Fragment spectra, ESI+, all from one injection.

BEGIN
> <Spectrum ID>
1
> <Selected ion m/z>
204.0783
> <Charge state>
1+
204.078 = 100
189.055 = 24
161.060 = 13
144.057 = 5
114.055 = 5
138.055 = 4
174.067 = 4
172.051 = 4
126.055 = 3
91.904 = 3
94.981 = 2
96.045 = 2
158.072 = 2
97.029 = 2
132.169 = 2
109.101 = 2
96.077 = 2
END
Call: Reads as calcium adduct ion (CaC6H16N2O3+). Confidence 0.63. tR 2.6 min.

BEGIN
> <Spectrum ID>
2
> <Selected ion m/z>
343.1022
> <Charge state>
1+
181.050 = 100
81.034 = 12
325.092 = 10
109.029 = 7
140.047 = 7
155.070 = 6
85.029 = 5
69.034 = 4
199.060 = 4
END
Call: [M+H-H2O]+ of C15H20O10; a weak lead is COc1cc(C(=O)OCC2OC(O)C(O)C(O)C2O)cc(OC)c1O or something close to it. Likely class: Tannins. Confidence 0.59. tR 2.6 min.
Fragment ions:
- 325.092 = C15H17O8+ (H2O lost)
- 181.050 = C9H9O4+
- 155.070 = C8H11O3+
- 109.029 = C6H5O2+
- 85.029 = C4H5O2+
- 81.034 = C5H5O+
Structure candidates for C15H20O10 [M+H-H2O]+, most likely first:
- COc1cc(C(=O)OCC2OC(O)C(O)C(O)C2O)cc(OC)c1O: 0.59
- Benzoic acid + 1O, 2MeO, O-Hex, COc1cc(C(=O)OC2OC(CO)C(O)C(O)C2O)cc(OC)c1O: 0.05
- none of these: 0.36

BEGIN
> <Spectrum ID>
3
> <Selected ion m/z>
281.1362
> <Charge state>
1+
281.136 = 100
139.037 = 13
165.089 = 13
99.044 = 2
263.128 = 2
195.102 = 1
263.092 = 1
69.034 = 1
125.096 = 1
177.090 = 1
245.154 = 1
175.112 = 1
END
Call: Likely formula C13H22O5 ([M+Na]+, ion C13H22NaO5+). Confidence 0.73. tR 2.6 min.
Fragment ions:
- 281.136 = precursor
- 195.102 = C11H15O3+ (C2H7NaO2 lost)
- 177.090 = C11H13O2+
- 165.089 = C8H14NaO2+
- 139.037 = C5H8NaO3+
- 125.096 = C8H13O+
- 99.044 = C5H7O2+
- 69.034 = C4H5O+

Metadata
Sample origin: Homo sapiens
Acquired on: Q Exactive
Preparation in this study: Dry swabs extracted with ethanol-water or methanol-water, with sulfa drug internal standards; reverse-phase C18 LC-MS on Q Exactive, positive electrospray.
Extract: ethanol-water (1:1)
Treatment: bacteriophage therapy with antibiotics
Time: day 24
Clinical group: Staphylococcus aureus device infection
Material: skin swab
Method: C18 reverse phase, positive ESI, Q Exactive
Project: Bacteriophage
